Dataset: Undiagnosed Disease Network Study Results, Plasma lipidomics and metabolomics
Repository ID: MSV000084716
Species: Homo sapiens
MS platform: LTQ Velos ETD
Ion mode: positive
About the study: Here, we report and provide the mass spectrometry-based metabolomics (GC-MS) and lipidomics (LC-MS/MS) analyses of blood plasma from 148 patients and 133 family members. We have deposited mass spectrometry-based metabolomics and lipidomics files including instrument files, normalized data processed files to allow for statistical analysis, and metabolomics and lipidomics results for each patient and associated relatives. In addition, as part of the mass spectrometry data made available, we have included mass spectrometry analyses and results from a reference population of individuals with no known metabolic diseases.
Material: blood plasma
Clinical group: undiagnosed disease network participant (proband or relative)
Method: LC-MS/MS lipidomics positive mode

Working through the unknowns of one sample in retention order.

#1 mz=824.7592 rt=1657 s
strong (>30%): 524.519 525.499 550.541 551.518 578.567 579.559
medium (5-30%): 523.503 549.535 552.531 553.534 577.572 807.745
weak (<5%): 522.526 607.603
Best ion formula, uncertain: C51H100NO6+. What was isolated is the M+2 isotope of that ion.

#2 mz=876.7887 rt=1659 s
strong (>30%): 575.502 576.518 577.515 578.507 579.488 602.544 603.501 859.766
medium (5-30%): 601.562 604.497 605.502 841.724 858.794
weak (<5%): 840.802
Best ion formula, uncertain: C55H104NO6+. What was isolated is the M+2 isotope of that ion.

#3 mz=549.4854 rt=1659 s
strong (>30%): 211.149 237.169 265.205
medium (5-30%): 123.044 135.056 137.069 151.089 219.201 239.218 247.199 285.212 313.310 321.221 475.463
The ion is C35H65O4+. This scan alone may not settle the call. Much of the strong signal is not assigned to this ion.
